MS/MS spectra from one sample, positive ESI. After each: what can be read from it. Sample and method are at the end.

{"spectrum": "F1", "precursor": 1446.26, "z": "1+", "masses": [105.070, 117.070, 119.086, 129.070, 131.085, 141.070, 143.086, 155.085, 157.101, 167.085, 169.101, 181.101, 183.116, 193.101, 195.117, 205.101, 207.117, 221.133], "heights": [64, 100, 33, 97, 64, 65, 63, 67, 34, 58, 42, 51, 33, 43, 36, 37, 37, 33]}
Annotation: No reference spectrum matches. No confident formula. Fragments with one fitting formula: 169.101 C13H13+, 157.101 C12H13+, 155.085 C12H11+, 143.086 C11H11+, 141.070 C11H9+, 131.085 C10H11+, 129.070 C10H9+, 119.086 C9H11+, 117.070 C9H9+, 105.070 C8H9+. Observed at 7.6 min.

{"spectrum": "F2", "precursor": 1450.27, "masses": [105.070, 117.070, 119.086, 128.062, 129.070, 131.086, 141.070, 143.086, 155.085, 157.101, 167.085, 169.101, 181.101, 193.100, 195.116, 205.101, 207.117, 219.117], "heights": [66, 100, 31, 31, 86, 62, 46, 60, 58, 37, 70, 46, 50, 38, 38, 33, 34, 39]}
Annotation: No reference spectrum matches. No confident formula. Fragments with one fitting formula: 169.101 C13H13+, 157.101 C12H13+, 155.085 C12H11+, 143.086 C11H11+, 141.070 C11H9+, 131.086 C10H11+, 129.070 C10H9+, 119.086 C9H11+, 117.070 C9H9+, 105.070 C8H9+. Observed at 7.7 min.

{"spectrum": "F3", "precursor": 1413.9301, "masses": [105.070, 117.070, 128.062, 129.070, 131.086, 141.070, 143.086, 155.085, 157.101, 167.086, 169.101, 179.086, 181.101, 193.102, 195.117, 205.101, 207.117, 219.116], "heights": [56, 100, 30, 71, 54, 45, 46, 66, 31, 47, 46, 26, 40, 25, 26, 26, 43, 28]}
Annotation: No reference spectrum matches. No confident formula. Fragments with one fitting formula: 169.101 C13H13+, 157.101 C12H13+, 155.085 C12H11+, 143.086 C11H11+, 141.070 C11H9+, 131.086 C10H11+, 129.070 C10H9+, 117.070 C9H9+, 105.070 C8H9+. Observed at 7.7 min.

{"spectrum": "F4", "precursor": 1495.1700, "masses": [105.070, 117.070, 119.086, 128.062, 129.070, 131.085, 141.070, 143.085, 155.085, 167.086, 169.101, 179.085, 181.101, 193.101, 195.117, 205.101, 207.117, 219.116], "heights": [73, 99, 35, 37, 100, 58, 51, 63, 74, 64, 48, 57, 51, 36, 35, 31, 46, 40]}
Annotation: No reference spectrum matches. No confident formula. Fragments with one fitting formula: 169.101 C13H13+, 155.085 C12H11+, 143.085 C11H11+, 141.070 C11H9+, 131.085 C10H11+, 129.070 C10H9+, 119.086 C9H11+, 117.070 C9H9+, 105.070 C8H9+. Observed at 7.7 min.

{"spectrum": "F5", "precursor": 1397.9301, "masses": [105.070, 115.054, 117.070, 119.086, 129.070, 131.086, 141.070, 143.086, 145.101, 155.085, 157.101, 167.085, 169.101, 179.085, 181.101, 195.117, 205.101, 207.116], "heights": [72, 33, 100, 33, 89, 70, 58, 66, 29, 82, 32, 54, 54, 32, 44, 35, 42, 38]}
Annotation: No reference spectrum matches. No confident formula. Fragments with one fitting formula: 169.101 C13H13+, 157.101 C12H13+, 155.085 C12H11+, 145.101 C11H13+, 143.086 C11H11+, 141.070 C11H9+, 131.086 C10H11+, 129.070 C10H9+, 119.086 C9H11+, 117.070 C9H9+, 115.054 C9H7+, 105.070 C8H9+. Observed at 7.7 min.

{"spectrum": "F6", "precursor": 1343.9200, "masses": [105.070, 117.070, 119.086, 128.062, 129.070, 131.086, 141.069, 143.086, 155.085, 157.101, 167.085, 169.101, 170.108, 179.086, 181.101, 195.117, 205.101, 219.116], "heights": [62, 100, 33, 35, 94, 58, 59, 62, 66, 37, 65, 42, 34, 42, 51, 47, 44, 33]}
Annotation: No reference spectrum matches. No confident formula. Fragments with one fitting formula: 169.101 C13H13+, 157.101 C12H13+, 155.085 C12H11+, 143.086 C11H11+, 141.069 C11H9+, 131.086 C10H11+, 129.070 C10H9+, 119.086 C9H11+, 117.070 C9H9+, 105.070 C8H9+. Observed at 7.7 min.

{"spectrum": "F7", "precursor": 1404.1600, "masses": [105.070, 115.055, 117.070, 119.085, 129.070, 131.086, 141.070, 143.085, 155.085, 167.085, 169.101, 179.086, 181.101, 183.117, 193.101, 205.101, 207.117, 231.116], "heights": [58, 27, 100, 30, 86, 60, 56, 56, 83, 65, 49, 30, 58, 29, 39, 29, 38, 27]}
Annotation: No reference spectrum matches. No confident formula. Fragments with one fitting formula: 169.101 C13H13+, 155.085 C12H11+, 143.085 C11H11+, 141.070 C11H9+, 131.086 C10H11+, 129.070 C10H9+, 119.085 C9H11+, 117.070 C9H9+, 115.055 C9H7+, 105.070 C8H9+. Observed at 7.7 min.

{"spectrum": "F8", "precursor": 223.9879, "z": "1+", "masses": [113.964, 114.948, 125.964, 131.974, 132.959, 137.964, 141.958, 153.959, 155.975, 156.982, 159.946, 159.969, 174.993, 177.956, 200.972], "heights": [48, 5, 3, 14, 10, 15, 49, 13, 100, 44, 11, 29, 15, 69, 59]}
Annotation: Likely inorganic or metal-containing ion. Observed at 7.7 min.

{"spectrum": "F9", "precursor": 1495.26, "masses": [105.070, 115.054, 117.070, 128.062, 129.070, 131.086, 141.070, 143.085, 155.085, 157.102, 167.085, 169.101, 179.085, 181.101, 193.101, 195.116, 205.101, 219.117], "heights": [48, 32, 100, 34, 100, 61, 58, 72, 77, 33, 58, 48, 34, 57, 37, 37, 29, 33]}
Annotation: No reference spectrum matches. No confident formula. Fragments with one fitting formula: 169.101 C13H13+, 157.102 C12H13+, 155.085 C12H11+, 143.085 C11H11+, 141.070 C11H9+, 131.086 C10H11+, 129.070 C10H9+, 117.070 C9H9+, 115.054 C9H7+, 105.070 C8H9+. Observed at 7.8 min.

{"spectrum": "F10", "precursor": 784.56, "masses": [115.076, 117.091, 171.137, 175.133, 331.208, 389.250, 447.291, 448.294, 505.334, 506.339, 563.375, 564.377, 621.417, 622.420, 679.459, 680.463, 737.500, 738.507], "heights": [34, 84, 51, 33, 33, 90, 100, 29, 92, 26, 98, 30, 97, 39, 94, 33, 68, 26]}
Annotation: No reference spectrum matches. No confident formula. Fragments with one fitting formula: 117.091 C6H13O2+, 115.076 C6H11O2+. Observed at 7.8 min.

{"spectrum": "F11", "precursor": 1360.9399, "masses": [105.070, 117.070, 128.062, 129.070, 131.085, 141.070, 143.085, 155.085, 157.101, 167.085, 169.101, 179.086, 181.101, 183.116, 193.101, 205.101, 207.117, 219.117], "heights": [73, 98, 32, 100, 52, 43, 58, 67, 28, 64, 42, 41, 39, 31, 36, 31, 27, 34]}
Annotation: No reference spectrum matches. No confident formula. Fragments with one fitting formula: 169.101 C13H13+, 157.101 C12H13+, 155.085 C12H11+, 143.085 C11H11+, 141.070 C11H9+, 131.085 C10H11+, 129.070 C10H9+, 117.070 C9H9+, 105.070 C8H9+. Observed at 7.8 min.

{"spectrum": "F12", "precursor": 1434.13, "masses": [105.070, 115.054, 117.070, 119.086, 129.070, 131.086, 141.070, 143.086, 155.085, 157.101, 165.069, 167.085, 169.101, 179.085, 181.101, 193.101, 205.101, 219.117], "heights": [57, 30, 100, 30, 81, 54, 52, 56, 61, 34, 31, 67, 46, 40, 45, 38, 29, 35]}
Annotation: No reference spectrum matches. No confident formula. Fragments with one fitting formula: 169.101 C13H13+, 157.101 C12H13+, 155.085 C12H11+, 143.086 C11H11+, 141.070 C11H9+, 131.086 C10H11+, 129.070 C10H9+, 119.086 C9H11+, 117.070 C9H9+, 115.054 C9H7+, 105.070 C8H9+. Observed at 7.8 min.

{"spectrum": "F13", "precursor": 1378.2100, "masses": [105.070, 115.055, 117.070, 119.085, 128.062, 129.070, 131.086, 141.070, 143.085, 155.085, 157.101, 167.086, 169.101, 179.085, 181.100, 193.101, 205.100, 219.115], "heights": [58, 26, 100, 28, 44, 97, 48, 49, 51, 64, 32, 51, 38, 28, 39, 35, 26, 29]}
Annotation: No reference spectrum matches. No confident formula. Fragments with one fitting formula: 169.101 C13H13+, 157.101 C12H13+, 155.085 C12H11+, 143.085 C11H11+, 141.070 C11H9+, 131.086 C10H11+, 129.070 C10H9+, 119.085 C9H11+, 117.070 C9H9+, 115.055 C9H7+, 105.070 C8H9+. Observed at 7.8 min.

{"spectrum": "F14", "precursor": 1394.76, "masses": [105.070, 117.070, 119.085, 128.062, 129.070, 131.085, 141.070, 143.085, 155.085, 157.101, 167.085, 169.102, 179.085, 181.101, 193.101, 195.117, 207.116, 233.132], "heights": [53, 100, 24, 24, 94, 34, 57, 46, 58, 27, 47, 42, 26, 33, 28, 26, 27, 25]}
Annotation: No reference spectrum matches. No confident formula. Fragments with one fitting formula: 169.102 C13H13+, 157.101 C12H13+, 155.085 C12H11+, 143.085 C11H11+, 141.070 C11H9+, 131.085 C10H11+, 129.070 C10H9+, 119.085 C9H11+, 117.070 C9H9+, 105.070 C8H9+. Observed at 7.8 min.

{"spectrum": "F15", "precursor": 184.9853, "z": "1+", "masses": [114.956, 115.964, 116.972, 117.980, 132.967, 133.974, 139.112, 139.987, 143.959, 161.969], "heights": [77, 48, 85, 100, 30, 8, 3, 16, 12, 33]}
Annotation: Likely inorganic or metal-containing ion. Observed at 7.9 min.

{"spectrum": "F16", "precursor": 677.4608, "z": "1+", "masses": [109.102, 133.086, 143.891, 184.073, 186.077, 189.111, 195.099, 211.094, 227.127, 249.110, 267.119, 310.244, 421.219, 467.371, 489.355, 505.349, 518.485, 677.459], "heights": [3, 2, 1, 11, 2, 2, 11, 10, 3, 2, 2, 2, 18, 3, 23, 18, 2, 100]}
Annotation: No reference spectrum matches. No confident formula. Fragments with one fitting formula: 133.086 C6H13O3+, 109.102 C8H13+. Observed at 7.9 min.

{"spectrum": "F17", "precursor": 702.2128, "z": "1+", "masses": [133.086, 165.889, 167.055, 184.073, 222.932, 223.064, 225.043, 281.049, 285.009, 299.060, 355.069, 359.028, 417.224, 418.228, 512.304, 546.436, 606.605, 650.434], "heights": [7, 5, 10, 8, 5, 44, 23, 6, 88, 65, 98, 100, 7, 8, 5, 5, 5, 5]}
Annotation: Likely siloxane background ion. Observed at 7.9 min.

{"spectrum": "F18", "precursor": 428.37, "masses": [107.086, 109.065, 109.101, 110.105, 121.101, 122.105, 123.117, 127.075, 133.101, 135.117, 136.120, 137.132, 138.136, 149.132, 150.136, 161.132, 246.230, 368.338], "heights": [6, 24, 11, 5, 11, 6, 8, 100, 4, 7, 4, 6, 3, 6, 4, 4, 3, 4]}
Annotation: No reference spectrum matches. No confident formula. Fragments with one fitting formula: 149.132 C11H17+, 137.132 C10H17+, 135.117 C10H15+, 127.075 C7H11O2+, 123.117 C9H15+, 121.101 C9H13+, 109.101 C8H13+, 109.065 C7H9O+, 107.086 C8H11+. Observed at 7.9 min.

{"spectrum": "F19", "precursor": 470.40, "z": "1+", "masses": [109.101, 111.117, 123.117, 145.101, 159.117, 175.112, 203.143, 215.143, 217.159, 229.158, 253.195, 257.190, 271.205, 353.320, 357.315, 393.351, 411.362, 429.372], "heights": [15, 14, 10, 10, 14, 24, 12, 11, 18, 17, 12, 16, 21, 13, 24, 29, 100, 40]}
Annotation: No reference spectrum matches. No confident formula. Fragments with one fitting formula: 159.117 C12H15+, 145.101 C11H13+, 123.117 C9H15+, 111.117 C8H15+, 109.101 C8H13+. Observed at 8.0 min.

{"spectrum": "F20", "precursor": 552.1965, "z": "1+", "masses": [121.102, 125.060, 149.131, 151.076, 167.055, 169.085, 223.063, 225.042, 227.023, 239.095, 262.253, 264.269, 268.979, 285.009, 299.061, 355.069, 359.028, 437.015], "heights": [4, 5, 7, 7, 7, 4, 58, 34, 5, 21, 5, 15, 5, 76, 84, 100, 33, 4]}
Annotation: Likely siloxane background ion. Observed at 8.1 min.

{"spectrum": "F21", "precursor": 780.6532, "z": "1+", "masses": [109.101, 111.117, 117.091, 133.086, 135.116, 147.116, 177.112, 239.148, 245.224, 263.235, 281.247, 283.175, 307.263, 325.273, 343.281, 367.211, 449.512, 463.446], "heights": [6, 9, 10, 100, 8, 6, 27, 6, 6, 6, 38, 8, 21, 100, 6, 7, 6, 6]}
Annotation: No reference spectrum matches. No confident formula. Fragments with one fitting formula: 147.116 C11H15+, 135.116 C10H15+, 133.086 C6H13O3+, 117.091 C6H13O2+, 111.117 C8H15+, 109.101 C8H13+. Observed at 8.1 min.

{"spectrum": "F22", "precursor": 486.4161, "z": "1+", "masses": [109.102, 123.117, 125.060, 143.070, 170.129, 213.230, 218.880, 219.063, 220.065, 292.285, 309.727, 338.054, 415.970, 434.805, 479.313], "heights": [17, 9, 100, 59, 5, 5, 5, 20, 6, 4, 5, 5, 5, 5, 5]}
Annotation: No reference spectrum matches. No confident formula. Fragments with one fitting formula: 125.060 C7H9O2+, 123.117 C9H15+, 109.102 C8H13+. Observed at 8.2 min.

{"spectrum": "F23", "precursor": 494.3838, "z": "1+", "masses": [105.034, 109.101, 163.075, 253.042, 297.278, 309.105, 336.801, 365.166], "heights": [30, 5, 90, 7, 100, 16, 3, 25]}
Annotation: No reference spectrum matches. No confident formula. Observed at 8.2 min.

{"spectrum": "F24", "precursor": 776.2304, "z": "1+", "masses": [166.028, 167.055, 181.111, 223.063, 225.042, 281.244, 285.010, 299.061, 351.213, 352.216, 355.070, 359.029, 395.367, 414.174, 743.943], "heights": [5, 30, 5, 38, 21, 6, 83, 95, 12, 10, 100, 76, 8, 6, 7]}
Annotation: Likely siloxane background ion. Observed at 8.3 min.

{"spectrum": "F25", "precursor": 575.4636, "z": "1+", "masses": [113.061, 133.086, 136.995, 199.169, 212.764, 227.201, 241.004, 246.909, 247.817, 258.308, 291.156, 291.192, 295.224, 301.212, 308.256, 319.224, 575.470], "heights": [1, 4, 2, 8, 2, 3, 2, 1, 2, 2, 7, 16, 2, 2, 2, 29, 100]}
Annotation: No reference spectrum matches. No confident formula. Fragments with one fitting formula: 133.086 C6H13O3+. Observed at 8.3 min.

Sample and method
Listed for the study as a whole: Homo sapiens, Felis catus
Acquired on: qExactive
Study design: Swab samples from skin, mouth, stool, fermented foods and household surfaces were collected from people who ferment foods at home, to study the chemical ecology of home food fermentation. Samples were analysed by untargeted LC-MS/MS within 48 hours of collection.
Extract: 70% methanol swab extract
Method: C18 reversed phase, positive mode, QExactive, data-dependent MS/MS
Dataset: Fermentation Festival Samples GNPS
